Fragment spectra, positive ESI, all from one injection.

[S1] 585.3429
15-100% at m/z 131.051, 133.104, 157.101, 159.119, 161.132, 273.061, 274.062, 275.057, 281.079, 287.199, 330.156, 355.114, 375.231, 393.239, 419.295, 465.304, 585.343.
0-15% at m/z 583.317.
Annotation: Low-mass fragments fit 157.101 C12H13+. No confident formula. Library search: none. RT = 5.1 min

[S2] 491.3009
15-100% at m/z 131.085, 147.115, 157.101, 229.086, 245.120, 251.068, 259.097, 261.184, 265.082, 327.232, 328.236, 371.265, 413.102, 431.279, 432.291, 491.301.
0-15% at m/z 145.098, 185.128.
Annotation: Best ion formula, uncertain: C28H43O7+. Confidence 0.83. RT = 5.2 min.
Fragment ions: 491.301 C28H43O7+ precursor; 431.279 C26H39O5+; 327.232 C22H31O2+; 261.184 C17H25O2+; 259.097 C15H15O4+; 229.086 C14H13O3+; 157.101 C12H13+; 131.085 C10H11+

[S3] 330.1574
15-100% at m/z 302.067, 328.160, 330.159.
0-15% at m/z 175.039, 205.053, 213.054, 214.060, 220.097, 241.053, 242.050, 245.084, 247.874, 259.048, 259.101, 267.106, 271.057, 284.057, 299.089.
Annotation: Ion formula C19H21N3NaO+; adduct and structure open. This ion alone may not settle the call. RT = 5.2 min

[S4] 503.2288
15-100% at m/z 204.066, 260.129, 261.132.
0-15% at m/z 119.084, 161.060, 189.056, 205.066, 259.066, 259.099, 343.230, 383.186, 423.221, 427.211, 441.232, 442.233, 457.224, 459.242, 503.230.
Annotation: Best ion formula, uncertain: C27H35O9+. This scan alone may not settle the call. Much of the strong signal is not assigned to this ion. RT = 5.2 min

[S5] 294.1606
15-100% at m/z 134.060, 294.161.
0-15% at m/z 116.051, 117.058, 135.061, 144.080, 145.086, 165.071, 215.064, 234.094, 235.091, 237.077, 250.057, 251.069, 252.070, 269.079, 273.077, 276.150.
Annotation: C18H20N3O+; most likely C18H19N3O as [M+H]+. No structure assigned. This scan alone may not settle the call. Confidence 0.86. RT = 5.2 min.
Fragment ions: 294.161 C18H20N3O+ precursor; 144.080 C10H10N+; 134.060 C8H8NO+
Possible structures for C18H19N3O [M+H]+ (probability): 25% N-[2-(1H-indol-3-yl)ethyl]-2-(methylamino)benzamide, CNc1ccccc1C(=O)NCCc1c[nH]c2ccccc12; 3% 2-(2-aminophenyl)-N-[2-(1H-indol-3-yl)ethyl]acetamide, Nc1ccccc1CC(=O)NCCc1c[nH]c2ccccc12 (in silico); 72% none of these

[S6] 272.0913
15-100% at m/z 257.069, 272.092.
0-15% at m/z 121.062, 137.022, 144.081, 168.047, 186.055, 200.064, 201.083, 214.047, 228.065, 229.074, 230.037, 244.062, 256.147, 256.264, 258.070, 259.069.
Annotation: Best ion formula, uncertain: C15H14NO4+. This scan alone may not settle the call. Confidence 0.88. RT = 5.2 min.
Fragment ions: 272.092 C15H14NO4+ precursor; 257.069 C14H11NO4+•; 229.074 C13H11NO3+•; 228.065 C13H10NO3+; 186.055 C11H8NO2+

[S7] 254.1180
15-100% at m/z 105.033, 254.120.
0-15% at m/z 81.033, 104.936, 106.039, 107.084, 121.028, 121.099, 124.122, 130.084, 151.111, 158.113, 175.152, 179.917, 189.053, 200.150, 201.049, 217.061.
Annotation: Best ion formula, uncertain: C16H16NO2+. This scan alone may not settle the call. Confidence 0.82. RT = 5.3 min.
Fragment ions: 254.120 C16H16NO2+ precursor; 105.033 C7H5O+

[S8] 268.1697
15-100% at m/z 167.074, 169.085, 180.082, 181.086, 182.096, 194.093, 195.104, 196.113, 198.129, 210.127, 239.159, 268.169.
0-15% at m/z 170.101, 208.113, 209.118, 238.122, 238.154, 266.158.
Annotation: Ion formula C18H22NO+; adduct and structure open. RT = 5.3 min

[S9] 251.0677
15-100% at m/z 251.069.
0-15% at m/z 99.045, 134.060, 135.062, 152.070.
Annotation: Best ion formula, uncertain: C14H12NaO3+. This ion alone may not settle the call. RT = 5.3 min

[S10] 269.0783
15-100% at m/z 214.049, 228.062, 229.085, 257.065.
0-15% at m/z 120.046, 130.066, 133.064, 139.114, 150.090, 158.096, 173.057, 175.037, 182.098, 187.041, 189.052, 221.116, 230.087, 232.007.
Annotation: Best ion formula, uncertain: C14H14NaO4+. This scan alone may not settle the call. RT = 5.4 min

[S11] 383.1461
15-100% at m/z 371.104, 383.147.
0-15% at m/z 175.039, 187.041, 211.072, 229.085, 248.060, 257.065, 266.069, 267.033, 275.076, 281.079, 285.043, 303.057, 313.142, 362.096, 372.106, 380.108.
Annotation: Best ion formula, uncertain: C20H24NaO6+. This scan alone may not settle the call. RT = 5.5 min

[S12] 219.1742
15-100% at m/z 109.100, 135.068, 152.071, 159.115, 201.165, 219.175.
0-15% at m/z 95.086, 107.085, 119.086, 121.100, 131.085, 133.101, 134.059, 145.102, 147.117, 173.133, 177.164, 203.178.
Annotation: Ion formula C15H23O+; adduct and structure open. RT = 5.5 min

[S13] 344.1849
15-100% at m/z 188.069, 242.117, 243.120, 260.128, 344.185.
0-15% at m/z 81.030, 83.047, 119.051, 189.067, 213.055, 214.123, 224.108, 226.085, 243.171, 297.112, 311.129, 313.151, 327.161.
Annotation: Ion formula C20H26NO4+; adduct and structure open. This scan alone may not settle the call. Confidence 0.95. RT = 5.5 min.
Fragment ions: 344.185 C20H26NO4+ precursor; 260.128 C15H18NO3+; 242.117 C15H16NO2+; 226.085 C14H12NO2+; 224.108 C15H14NO+; 214.123 C14H16NO+

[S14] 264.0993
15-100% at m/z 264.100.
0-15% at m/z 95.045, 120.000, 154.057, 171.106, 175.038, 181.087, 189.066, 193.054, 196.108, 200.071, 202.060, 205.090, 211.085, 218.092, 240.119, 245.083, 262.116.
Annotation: Ion formula C15H15NNaO2+; adduct and structure open. This ion alone may not settle the call. RT = 5.6 min

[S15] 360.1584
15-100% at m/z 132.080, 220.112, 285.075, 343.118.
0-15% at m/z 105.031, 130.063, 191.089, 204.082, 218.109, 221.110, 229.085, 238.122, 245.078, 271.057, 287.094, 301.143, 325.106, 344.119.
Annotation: Ion formula C23H22NO3+; adduct and structure open. This scan alone may not settle the call. RT = 5.6 min

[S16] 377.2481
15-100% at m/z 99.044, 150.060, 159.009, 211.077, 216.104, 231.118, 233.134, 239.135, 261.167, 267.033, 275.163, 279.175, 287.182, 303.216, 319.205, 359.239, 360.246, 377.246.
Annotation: Best ion formula, uncertain: C26H33O2+. RT = 5.6 min

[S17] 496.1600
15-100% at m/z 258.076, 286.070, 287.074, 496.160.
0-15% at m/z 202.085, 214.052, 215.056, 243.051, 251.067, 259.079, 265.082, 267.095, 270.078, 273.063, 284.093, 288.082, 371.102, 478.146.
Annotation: C26H26NO9+; most likely C26H25NO9 as [M+H]+. No structure assigned. Confidence 0.76. RT = 5.6 min.
Fragment ions: 496.160 C26H26NO9+ precursor; 286.070 C15H12NO5+; 258.076 C14H12NO4+
Possible structures for C26H25NO9 [M+H]+ (probability): 14% COc1cc(O)c2c(=O)c3ccc4c(c3n(C)c2c1)OC(CO)C(c1cc(OC)c(O)c(OC)c1)O4 (in silico); 86% none of these

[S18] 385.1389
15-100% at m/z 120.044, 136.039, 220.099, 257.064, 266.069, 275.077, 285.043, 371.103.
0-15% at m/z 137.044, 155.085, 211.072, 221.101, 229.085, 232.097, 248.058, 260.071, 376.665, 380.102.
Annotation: Best ion formula, uncertain: C20H21N2O6+. Confidence 0.51. RT = 5.7 min.
Fragment ions: 266.069 C15H10N2O3+•; 260.071 C17H10NO2+; 232.097 C13H14NO3+; 229.085 C14H13O3+; 220.099 C15H12N2+•; 211.072 C9H11N2O4+; 155.085 C12H11+; 136.039 C7H6NO2+; 120.044 C7H6NO+

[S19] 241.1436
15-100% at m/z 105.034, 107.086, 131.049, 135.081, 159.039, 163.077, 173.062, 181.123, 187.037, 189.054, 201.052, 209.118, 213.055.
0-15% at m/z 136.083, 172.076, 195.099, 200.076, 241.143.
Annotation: Best ion formula, uncertain: C13H21O4+. Much of the strong signal is not assigned to this ion. RT = 5.7 min

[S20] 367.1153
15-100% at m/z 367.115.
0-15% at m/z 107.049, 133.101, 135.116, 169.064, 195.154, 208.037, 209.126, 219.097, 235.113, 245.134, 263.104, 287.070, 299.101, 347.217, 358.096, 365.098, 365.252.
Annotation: Best ion formula, uncertain: C19H20NaO6+. RT = 5.7 min

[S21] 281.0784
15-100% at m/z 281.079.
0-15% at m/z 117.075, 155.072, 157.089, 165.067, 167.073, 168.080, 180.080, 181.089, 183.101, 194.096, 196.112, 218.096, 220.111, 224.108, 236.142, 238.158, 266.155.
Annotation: Best ion formula, uncertain: C15H14NaO4+. This scan alone may not settle the call. RT = 5.7 min

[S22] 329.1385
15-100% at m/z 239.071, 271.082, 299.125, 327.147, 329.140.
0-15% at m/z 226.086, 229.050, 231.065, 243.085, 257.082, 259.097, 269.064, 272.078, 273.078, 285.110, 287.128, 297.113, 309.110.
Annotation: Best ion formula, uncertain: C19H21O5+. RT = 5.7 min

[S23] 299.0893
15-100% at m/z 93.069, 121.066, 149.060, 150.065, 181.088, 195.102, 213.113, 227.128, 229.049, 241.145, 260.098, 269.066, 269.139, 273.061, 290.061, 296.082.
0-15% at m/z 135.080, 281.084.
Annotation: Best ion formula, uncertain: C15H16NaO5+. This scan alone may not settle the call. Much of the strong signal is not assigned to this ion. RT = 5.8 min

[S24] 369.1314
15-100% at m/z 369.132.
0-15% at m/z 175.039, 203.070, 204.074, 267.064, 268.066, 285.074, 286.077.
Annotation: [M+Na]+ of C19H22O6; a weak lead is CC(C)CC(=O)OC1c2c(ccc3ccc(=O)oc23)OC(C)(C)C1O or something close to it. Class: Coumarins and derivatives. Confidence 0.51. RT = 5.8 min.
Fragment ions: 369.132 C19H22NaO6+ precursor; 285.074 C14H14NaO5+; 203.070 C12H11O3+; 175.039 C10H7O3+
Possible structures for C19H22O6 [M+Na]+ (probability): 8% CCC(C)C(=O)OC1c2c(ccc3ccc(=O)oc23)OC(C)(C)C1O; 4% CC(C)CC(=O)OC1c2c(ccc3ccc(=O)oc23)OC(C)(C)C1O; 4% CCC(C)C(=O)OC1C(O)c2c(ccc3ccc(=O)oc23)OC1(C)C; 84% none of these

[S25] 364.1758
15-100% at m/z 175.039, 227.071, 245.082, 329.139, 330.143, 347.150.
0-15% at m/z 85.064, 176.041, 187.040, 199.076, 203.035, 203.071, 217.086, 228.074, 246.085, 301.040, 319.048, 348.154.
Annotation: [M+NH4]+ of C19H22O6; a weak lead is CC(C)CC(=O)OC1C(O)c2c(ccc3ccc(=O)oc23)OC1(C)C or something close to it. Class: Coumarins and derivatives. Confidence 0.51. RT = 5.9 min.
Fragment ions: 347.150 C19H23O6+; 329.139 C19H21O5+; 245.082 C14H13O4+; 175.039 C10H7O3+; 85.064 C5H9O+
Possible structures for C19H22O6 [M+NH4]+ (probability): 34% CC(C)CC(=O)OC1C(O)c2c(ccc3ccc(=O)oc23)OC1(C)C; 8% CC(C)CC(=O)OC1c2c(ccc3ccc(=O)oc23)OC(C)(C)C1O; 6% CCC(C)C(=O)OC1C(O)c2c(ccc3ccc(=O)oc23)OC1(C)C; 3% CCC(C)C(=O)OC1c2c(ccc3ccc(=O)oc23)OC(C)(C)C1O; 49% none of these

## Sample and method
Organism or sample type: Citrus sinensis
Instrument: maXis 4G
Preparation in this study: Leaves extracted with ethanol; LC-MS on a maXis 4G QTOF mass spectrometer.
Method: maXis 4G LC-MS
Material: leaf
Extract: ethanol
Dataset: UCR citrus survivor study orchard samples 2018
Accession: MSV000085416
